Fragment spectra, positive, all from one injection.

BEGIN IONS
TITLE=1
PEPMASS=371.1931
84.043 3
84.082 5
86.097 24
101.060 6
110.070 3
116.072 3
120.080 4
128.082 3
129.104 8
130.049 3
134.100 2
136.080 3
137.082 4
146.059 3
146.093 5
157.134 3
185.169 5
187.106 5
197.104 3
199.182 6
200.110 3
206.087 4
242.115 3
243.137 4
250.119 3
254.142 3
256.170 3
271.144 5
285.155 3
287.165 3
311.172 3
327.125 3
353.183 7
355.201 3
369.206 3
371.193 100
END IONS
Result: Losses from the precursor: H2O to 353.183, C2H4O2 to 311.172. Low-mass fragments fit 116.072 C5H10NO2+, 86.097 C5H12N+, 84.082 C5H10N+. Often a marker: 86.097 (leucine or isoleucine immonium), 84.082 (lysine or pipecolate immonium); isomers are possible. It comes off at 72 s.

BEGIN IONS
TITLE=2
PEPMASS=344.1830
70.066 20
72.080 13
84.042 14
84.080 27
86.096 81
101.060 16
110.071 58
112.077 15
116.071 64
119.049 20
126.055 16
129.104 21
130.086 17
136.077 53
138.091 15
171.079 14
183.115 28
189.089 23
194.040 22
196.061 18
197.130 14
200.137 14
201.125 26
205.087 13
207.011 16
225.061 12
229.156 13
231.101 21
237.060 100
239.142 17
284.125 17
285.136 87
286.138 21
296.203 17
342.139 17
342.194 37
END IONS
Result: Best ion formula, uncertain: C20H26NO4+. It comes off at 52 s.

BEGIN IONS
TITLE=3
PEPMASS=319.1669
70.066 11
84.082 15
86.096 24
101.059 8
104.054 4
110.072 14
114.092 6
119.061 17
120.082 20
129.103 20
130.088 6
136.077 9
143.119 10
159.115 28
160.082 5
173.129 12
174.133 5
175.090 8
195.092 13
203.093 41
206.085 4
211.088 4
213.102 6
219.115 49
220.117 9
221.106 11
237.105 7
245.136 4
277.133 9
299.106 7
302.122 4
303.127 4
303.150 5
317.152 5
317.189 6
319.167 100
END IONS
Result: Low-mass fragments fit 86.096 C5H12N+, 84.082 C5H10N+, 70.066 C4H8N+. Often a marker: 86.096 (leucine or isoleucine immonium), 84.082 (lysine or pipecolate immonium), 70.066 (proline immonium); isomers are possible. Ranked ion formulas (unconfirmed): C17H23N2O4+ 0.44. It comes off at 144 s.

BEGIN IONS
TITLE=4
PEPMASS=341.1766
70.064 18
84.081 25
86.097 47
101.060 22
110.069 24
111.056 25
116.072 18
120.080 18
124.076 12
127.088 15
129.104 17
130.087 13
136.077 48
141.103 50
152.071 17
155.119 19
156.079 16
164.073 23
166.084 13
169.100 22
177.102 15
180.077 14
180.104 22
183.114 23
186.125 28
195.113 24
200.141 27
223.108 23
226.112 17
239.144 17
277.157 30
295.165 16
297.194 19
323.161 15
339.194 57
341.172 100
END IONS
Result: Low-mass fragments fit 116.072 C5H10NO2+, 86.097 C5H12N+, 84.081 C5H10N+, 70.064 C4H8N+. Often a marker: 86.097 (leucine or isoleucine immonium), 84.081 (lysine or pipecolate immonium), 70.064 (proline immonium); isomers are possible. It comes off at 133 s.

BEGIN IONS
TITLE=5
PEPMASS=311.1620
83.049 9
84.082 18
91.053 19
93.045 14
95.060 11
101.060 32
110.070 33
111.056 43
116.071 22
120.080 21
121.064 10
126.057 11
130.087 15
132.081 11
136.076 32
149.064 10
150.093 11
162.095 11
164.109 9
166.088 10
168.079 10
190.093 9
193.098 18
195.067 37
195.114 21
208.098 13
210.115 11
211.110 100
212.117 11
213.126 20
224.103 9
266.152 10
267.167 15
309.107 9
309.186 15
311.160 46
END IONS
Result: Low-mass fragments fit 116.071 C5H10NO2+, 84.082 C5H10N+. Often a marker: 84.082 (lysine or pipecolate immonium); isomers are possible. Ranked ion formulas (unconfirmed): C15H23N2O5+ 0.21. It comes off at 55 s.

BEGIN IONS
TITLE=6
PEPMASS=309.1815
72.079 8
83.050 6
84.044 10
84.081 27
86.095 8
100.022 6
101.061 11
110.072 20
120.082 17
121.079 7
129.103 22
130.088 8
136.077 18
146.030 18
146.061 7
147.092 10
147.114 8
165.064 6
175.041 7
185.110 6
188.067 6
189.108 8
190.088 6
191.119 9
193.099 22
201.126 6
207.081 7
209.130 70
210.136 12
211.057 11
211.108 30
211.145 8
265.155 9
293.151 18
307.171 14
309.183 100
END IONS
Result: Low-mass fragments fit 86.095 C5H12N+, 84.081 C5H10N+, 72.079 C4H10N+. Often a marker: 84.081 (lysine or pipecolate immonium); isomers are possible. Ranked ion formulas (unconfirmed): C16H25N2O4+ 0.40. It comes off at 134 s.

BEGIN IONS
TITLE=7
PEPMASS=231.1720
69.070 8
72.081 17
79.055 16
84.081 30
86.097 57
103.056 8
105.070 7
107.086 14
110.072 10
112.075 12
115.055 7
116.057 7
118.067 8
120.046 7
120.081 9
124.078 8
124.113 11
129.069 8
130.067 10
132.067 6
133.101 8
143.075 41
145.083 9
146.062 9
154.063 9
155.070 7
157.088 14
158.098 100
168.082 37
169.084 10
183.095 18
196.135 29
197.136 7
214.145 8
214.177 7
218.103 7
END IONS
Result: C11H23N2O3+; most likely C11H22N2O3 as [M+H]+. No structure assigned. Class: Carboxylic acids and derivatives. This scan alone may not settle the call. (p = 0.72). It comes off at 163 s.
Possible structures for C11H22N2O3 [M+H]+ (probability): Valylleucine, CC(C)CC(NC(=O)C(N)C(C)C)C(=O)O: 0.07 | Leucylvaline, CC(C)CC(N)C(=O)NC(C(=O)O)C(C)C: 0.03 | none of these: 0.90
Annotated peaks: 69.070 = C5H9+ | 72.081 = C4H10N+ | 79.055 = C6H7+ | 84.081 = C5H10N+ | 86.097 = C5H12N+ | 103.056 = C8H7+ | 105.070 = C8H9+ | 107.086 = C8H11+ | 112.075 = C6H10NO+ | 115.055 = C9H7+ | 118.067 = C8H8N+ | 120.046 = C7H6NO+ | 120.081 = C8H10N+ | 124.078 = C7H10NO+ | 124.113 = C8H14N+ | 129.069 = C5H9N2O2+ | 132.067 = C5H10NO3+ | 133.101 = C10H13+ | 157.088 = C8H13O3+ | 196.135 = C11H18NO2+ | 214.145 = C11H20NO3+

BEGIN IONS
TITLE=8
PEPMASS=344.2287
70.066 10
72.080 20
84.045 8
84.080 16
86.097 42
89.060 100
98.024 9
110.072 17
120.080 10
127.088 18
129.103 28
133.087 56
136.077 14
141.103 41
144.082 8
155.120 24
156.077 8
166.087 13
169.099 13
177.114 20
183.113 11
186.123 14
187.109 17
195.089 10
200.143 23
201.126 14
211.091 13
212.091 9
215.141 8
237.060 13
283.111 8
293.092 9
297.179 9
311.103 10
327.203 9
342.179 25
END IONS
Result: Composition C14H34NO8+; not identified further. Class: Organooxygen compounds. This scan alone may not settle the call. (p = 0.98). It comes off at 140 s.
Annotated peaks: 89.060 = C4H9O2+ | 133.087 = C6H13O3+ | 166.087 = C9H12NO2+ | 177.114 = C8H17O4+ | 327.203 = C14H31O8+

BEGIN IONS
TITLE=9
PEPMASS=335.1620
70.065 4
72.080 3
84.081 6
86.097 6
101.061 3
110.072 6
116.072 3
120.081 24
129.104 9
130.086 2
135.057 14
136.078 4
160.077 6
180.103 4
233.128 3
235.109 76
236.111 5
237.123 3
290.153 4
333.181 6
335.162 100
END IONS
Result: Best ion formula, uncertain: C17H23N2O5+. Another ion of the same compound would help confirm this. (p = 0.56). It comes off at 152 s.
Annotated peaks: 70.065 = C4H8N+ | 84.081 = C5H10N+ | 86.097 = C5H12N+ | 101.061 = C5H9O2+ | 120.081 = C8H10N+ | 129.104 = C6H13N2O+ | 135.057 = C7H7N2O+ | 136.078 = C8H10NO+ | 160.077 = C10H10NO+ | 180.103 = C10H14NO2+ | 235.109 = C12H15N2O3+ | 335.162 = C17H23N2O5+ precursor

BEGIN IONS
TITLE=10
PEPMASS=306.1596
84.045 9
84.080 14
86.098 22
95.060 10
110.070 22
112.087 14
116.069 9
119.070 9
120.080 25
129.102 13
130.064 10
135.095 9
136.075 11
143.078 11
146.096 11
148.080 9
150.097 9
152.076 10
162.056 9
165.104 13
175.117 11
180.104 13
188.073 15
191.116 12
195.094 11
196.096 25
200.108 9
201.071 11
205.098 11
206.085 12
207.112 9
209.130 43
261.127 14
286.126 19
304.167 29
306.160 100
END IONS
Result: Low-mass fragments fit 119.070 C5H11O3+, 86.098 C5H12N+, 84.080 C5H10N+, 84.045 C4H6NO+. Often a marker: 86.098 (leucine or isoleucine immonium), 84.080 (lysine or pipecolate immonium), 84.045 (glutamate or glutamine fragment); isomers are possible. It comes off at 127 s.

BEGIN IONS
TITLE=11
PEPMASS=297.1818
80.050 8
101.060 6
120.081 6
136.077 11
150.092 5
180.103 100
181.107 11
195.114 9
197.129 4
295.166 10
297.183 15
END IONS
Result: Composition C15H25N2O4+; not identified further. This scan alone may not settle the call. (p = 0.94). It comes off at 149 s.
Annotated peaks: 80.050 = C5H6N+ | 101.060 = C5H9O2+ | 120.081 = C8H10N+ | 136.077 = C8H10NO+ | 150.092 = C9H12NO+ | 180.103 = C10H14NO2+ | 195.114 = C10H15N2O2+ | 297.183 = C15H25N2O4+ precursor

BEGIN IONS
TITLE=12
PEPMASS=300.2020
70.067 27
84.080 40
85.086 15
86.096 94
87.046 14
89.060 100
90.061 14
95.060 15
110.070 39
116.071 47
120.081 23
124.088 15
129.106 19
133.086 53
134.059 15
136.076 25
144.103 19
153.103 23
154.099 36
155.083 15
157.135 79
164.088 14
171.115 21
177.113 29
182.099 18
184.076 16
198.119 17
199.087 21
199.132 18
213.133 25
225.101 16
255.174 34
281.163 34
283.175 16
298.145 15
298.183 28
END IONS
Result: Losses from the precursor: NH3 to 283.175. Low-mass fragments fit 116.071 C5H10NO2+, 89.060 C4H9O2+, 87.046 C4H7O2+, 86.096 C5H12N+, 84.080 C5H10N+, 70.067 C4H8N+. Often a marker: 89.060 (polyethylene glycol unit), 84.080 (lysine or pipecolate immonium), 70.067 (proline immonium); isomers are possible. It comes off at 122 s.

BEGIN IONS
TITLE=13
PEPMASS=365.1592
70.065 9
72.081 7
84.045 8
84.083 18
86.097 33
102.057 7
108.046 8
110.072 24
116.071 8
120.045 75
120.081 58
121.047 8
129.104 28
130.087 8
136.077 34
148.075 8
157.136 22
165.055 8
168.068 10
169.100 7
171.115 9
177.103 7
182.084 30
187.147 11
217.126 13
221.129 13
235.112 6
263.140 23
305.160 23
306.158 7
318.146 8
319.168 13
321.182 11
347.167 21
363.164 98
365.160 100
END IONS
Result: Low-mass fragments fit 116.071 C5H10NO2+, 102.057 C4H8NO2+, 86.097 C5H12N+, 84.083 C5H10N+, 72.081 C4H10N+, 70.065 C4H8N+. Often a marker: 86.097 (leucine or isoleucine immonium), 84.083 (lysine or pipecolate immonium); isomers are possible. It comes off at 145 s.

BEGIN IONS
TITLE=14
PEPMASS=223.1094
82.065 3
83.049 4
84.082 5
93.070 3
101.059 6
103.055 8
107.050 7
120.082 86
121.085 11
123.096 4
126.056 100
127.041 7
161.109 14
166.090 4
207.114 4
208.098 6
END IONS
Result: C11H15N2O3+; most likely C11H14N2O3 as [M+H]+. No structure assigned. Class: Carboxylic acids and derivatives. (p = 0.89). It comes off at 51 s.
Possible structures for C11H14N2O3 [M+H]+ (probability): Glycyl-phenylalanine, NCC(=O)NC(Cc1ccccc1)C(=O)O: 0.42 | none of these: 0.58
Annotated peaks: 83.049 = C5H7O+ | 84.082 = C5H10N+ | 101.059 = C5H9O2+ | 103.055 = C8H7+ | 107.050 = C7H7O+ | 120.082 = C8H10N+ | 126.056 = C6H8NO2+ | 127.041 = C6H7O3+ | 161.109 = C10H13N2+

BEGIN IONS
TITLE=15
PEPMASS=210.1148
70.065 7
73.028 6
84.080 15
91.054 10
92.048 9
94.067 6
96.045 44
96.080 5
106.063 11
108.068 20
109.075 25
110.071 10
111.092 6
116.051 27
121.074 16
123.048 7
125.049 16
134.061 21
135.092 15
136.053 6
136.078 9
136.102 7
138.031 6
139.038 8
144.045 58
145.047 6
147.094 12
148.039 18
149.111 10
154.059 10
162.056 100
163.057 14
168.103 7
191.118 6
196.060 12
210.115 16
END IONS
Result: Best ion formula, uncertain: C11H16NO3+. This scan alone may not settle the call. (p = 0.85). It comes off at 71 s.
Annotated peaks: 70.065 = C4H8N+ | 73.028 = C3H5O2+ | 84.080 = C5H10N+ | 91.054 = C7H7+ | 92.048 = C6H6N+ | 94.067 = C6H8N+ | 96.045 = C5H6NO+ | 96.080 = C6H10N+ | 108.068 = C3H10NO3+ | 116.051 = C8H6N+ | 134.061 = C8H8NO+ | 136.078 = C8H10NO+ | 144.045 = C9H6NO+ | 148.039 = C8H6NO2+ | 162.056 = C9H8NO2+ | 168.103 = C9H14NO2+ | 210.115 = C11H16NO3+ precursor

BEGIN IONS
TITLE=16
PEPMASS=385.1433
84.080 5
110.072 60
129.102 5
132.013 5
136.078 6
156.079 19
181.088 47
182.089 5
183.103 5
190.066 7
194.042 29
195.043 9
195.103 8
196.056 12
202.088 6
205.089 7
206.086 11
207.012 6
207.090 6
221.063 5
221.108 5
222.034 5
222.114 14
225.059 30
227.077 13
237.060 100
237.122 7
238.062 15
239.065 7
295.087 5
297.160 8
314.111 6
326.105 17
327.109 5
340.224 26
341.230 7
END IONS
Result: Best ion formula, uncertain: C17H25N2O6S+. (p = 0.72). It comes off at 86 s.
Annotated peaks: 84.080 = C5H10N+ | 129.102 = C6H13N2O+ | 132.013 = C4H6NO2S+ | 181.088 = C10H13O3+ | 183.103 = C10H15O3+ | 190.066 = C14H8N+ | 195.103 = C11H15O3+ | 202.088 = C12H12NO2+ | 206.086 = C8H16NO3S+ | 207.012 = C10H7O3S+ | 221.108 = C15H13N2+ | 222.114 = C12H16NO3+ | 237.060 = C12H13O3S+ | 326.105 = C15H20NO5S+

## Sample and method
Organism or sample type: Homo sapiens
MS platform: maXis
Method: positive polarity, maXis Q-TOF
Material: homogenized human fecal material
Title: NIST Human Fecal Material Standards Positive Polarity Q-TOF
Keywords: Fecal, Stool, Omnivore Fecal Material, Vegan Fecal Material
